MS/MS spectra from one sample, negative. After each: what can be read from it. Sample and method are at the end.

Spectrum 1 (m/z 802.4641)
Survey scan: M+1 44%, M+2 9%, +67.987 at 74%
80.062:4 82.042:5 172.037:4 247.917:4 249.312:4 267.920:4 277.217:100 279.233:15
Probably PE 36:6, C41H70NO8P, as [M-H+HCOONa]-. This ion alone may not settle the call. Retention time: 9.3 min. Collision energy 30.
Peak formulas, by exact mass: m/z 279.233 C18H31O2-; m/z 277.217 C18H29O2-

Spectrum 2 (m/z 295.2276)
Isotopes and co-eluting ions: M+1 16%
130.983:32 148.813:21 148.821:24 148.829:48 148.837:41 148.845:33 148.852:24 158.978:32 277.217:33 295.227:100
The ion is C18H31O3-. May be an in-source fragment. Much of the strong signal is not assigned to this ion. Retention time: 9.3 min. Collision energy 30.

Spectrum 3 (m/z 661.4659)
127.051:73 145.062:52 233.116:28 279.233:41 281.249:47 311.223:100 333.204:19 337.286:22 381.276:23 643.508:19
Ion formula probably C37H66NaO8-. This ion alone may not settle the call. The spectrum may be mixed. Retention time: 9.3 min. Collision energy 30.
Peak formulas, by exact mass: m/z 381.276 C24H38NaO2-; m/z 333.204 C18H30NaO4-; m/z 311.223 C18H31O4-; m/z 281.249 C18H33O2-; m/z 279.233 C18H31O2-; m/z 233.116 C12H18NaO3-

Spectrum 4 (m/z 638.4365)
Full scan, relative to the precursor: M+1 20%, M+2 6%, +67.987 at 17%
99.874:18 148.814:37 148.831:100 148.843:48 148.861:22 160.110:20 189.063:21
Ion formula probably C36H61O9-. What was isolated is the M+1 isotope of that ion. Retention time: 9.3 min. Collision energy 30.

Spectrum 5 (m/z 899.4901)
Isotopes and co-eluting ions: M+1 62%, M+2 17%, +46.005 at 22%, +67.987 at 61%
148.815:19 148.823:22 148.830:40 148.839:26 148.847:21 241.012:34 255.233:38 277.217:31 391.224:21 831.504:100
Probably PI 34:3, C43H77O13P, as [M-H+HCOONa]-. This ion alone may not settle the call. Retention time: 9.3 min. Collision energy 30.
Peak formulas, by exact mass: m/z 277.217 C18H29O2-; m/z 255.233 C16H31O2-

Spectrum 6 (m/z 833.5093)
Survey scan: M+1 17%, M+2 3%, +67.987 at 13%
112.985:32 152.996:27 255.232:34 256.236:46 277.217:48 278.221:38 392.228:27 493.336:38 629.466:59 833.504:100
The ion is C43H76O13P-. What was isolated is the M+2 isotope of that ion. Retention time: 9.4 min. Collision energy 30.

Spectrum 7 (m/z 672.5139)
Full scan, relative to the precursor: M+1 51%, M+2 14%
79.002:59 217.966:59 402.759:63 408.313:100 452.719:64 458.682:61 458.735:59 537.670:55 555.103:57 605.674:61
Reads as inorganic or metal-containing ion. Retention time: 9.4 min. Collision energy 30.

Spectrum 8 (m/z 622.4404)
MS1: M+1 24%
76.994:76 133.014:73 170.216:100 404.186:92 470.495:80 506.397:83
Ion formula probably C36H61O8-. What was isolated is the M+1 isotope of that ion. Retention time: 9.4 min. Collision energy 30.

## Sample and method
Source: Helicoverpa armigera
Mass spectrometer: Thermo Fusion Tribrid Orbitrap
Study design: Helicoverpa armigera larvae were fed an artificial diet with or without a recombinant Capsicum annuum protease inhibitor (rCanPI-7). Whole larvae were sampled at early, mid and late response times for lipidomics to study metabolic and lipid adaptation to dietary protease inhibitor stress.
Sample: treatment: artificial diet (control); time: early response (0.5-6 h); material: whole larvae; medium: artificial diet; method: negative mode
Dataset: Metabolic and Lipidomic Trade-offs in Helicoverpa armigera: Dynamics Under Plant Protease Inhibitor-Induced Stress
